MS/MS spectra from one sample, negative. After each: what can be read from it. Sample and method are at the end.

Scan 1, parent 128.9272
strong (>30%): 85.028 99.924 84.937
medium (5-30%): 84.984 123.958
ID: Reads as inorganic or metal-containing ion. Estimated probability 0.80. The spectrum may be mixed. Elutes at 536 s. Energy setting: 21.5.

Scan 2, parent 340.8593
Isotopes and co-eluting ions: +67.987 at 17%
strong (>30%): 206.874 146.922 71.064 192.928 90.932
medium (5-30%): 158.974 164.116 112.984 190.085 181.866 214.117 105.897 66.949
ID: Reads as inorganic or metal-containing ion. Estimated probability 0.65. Elutes at 536 s. Energy setting: 21.5.

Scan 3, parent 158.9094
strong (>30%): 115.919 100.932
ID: Reads as inorganic or metal-containing ion. Estimated probability 0.80. The spectrum may be mixed. Elutes at 536 s. Energy setting: 21.5.

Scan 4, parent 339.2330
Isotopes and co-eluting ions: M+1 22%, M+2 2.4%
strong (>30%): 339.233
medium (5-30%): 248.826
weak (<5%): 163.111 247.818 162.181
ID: Composition C23H31O2-; not identified further. Elutes at 537 s. Energy setting: 21.5.

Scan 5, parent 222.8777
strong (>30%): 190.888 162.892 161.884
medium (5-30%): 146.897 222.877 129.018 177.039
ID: Reads as inorganic or metal-containing ion. Estimated probability 0.80. Elutes at 537 s. Energy setting: 21.5.

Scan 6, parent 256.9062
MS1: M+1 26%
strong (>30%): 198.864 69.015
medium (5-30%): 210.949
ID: Reads as inorganic or metal-containing ion. This scan alone may not settle the call. Estimated probability 0.78. Elutes at 537 s. Energy setting: 21.5.

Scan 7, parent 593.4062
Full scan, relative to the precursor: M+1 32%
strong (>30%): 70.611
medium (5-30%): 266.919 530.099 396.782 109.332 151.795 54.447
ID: Composition C34H57O8-; not identified further. This scan alone may not settle the call. Much of the strong signal is not assigned to this ion. Elutes at 537 s. Energy setting: 21.5.

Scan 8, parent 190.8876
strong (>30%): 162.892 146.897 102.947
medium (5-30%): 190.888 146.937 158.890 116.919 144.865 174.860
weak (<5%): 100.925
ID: Reads as inorganic or metal-containing ion. Estimated probability 0.80. The spectrum may be mixed. Elutes at 537 s. Energy setting: 21.5.

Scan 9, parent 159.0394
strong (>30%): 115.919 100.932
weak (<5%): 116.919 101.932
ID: Reads as inorganic or metal-containing ion. Estimated probability 0.80. The spectrum may be mixed. Elutes at 537 s. Energy setting: 21.5.

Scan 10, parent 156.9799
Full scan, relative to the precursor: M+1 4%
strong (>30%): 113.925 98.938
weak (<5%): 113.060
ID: Reads as inorganic or metal-containing ion. Estimated probability 0.80. Elutes at 538 s. Energy setting: 21.5.

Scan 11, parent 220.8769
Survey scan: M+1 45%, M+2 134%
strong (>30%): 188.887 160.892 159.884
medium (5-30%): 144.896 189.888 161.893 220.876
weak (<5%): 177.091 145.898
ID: Reads as inorganic or metal-containing ion. Estimated probability 0.80. Elutes at 538 s. Energy setting: 21.5.

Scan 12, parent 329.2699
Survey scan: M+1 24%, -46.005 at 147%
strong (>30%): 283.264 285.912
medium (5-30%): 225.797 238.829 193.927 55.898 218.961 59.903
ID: Composition C19H37O4-; not identified further. This scan alone may not settle the call. Much of the strong signal is not assigned to this ion. Elutes at 539 s. Energy setting: 21.5.

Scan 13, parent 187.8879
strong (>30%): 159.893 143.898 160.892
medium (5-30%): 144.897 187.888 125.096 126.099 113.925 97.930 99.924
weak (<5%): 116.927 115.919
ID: Reads as inorganic or metal-containing ion. Estimated probability 0.80. Elutes at 539 s. Energy setting: 21.5.

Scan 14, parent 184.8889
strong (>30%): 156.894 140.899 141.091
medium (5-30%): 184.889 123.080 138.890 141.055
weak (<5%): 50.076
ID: Mass differences fit CO to 156.894, CO2 to 140.899. The spectrum may be mixed. Elutes at 539 s. Energy setting: 21.5.

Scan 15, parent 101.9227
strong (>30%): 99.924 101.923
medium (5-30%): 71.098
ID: Reads as inorganic or metal-containing ion. This scan alone may not settle the call. Estimated probability 0.78. The spectrum may be mixed. Elutes at 539 s. Energy setting: 21.5.

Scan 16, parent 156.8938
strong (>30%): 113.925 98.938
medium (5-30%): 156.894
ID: Reads as inorganic or metal-containing ion. Estimated probability 0.80. The spectrum may be mixed. Elutes at 539 s. Energy setting: 21.5.

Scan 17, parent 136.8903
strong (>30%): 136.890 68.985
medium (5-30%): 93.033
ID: Reads as inorganic or metal-containing ion. This scan alone may not settle the call. Estimated probability 0.78. Elutes at 540 s. Energy setting: 21.5.

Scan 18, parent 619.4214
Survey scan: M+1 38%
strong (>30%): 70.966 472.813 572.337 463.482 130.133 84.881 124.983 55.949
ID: Best ion formula, uncertain: C36H59O8-. Much of the strong signal is not assigned to this ion. Elutes at 540 s. Energy setting: 21.5.

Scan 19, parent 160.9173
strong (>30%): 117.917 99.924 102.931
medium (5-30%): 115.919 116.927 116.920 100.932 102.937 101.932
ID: Reads as inorganic or metal-containing ion. Estimated probability 0.80. The spectrum may be mixed. Elutes at 540 s. Energy setting: 21.5.

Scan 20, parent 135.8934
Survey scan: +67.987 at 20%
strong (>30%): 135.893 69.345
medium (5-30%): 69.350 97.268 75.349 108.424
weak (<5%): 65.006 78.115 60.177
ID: Reads as inorganic or metal-containing ion. This scan alone may not settle the call. Estimated probability 0.76. Elutes at 540 s. Energy setting: 21.5.

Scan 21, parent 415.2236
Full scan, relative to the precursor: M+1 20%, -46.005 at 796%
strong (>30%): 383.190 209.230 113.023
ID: Best ion formula, uncertain: C23H31N2O5-. This scan alone may not settle the call. Elutes at 541 s. Energy setting: 21.5.

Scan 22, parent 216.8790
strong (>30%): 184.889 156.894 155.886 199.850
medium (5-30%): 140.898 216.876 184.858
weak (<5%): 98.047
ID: Reads as inorganic or metal-containing ion. Estimated probability 0.80. Elutes at 541 s. Energy setting: 21.5.

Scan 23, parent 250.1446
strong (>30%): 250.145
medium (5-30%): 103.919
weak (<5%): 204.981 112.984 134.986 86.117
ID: Reads as inorganic or metal-containing ion. This scan alone may not settle the call. Estimated probability 0.78. Elutes at 542 s. Energy setting: 21.5.

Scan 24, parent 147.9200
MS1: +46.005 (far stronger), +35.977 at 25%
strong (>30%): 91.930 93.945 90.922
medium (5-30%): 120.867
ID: Reads as inorganic or metal-containing ion. Estimated probability 0.80. Elutes at 543 s. Energy setting: 21.5.

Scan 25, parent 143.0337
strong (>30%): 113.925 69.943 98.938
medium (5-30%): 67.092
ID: Reads as inorganic or metal-containing ion. Estimated probability 0.80. The spectrum may be mixed. Elutes at 544 s. Energy setting: 21.5.

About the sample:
Sample origin: Solanum lycopersicum
Acquired on: Thermo Q Exactive Plus Orbitrap
Preparation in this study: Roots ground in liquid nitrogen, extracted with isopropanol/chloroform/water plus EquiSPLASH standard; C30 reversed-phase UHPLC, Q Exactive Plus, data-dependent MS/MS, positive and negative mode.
Sample: method: C30 reversed phase, negative mode; material: roots; treatment: hypoxia (48 h waterlogging); strain: Moneymaker; extract: isopropanol/chloroform/methanol lipid extraction
Dataset: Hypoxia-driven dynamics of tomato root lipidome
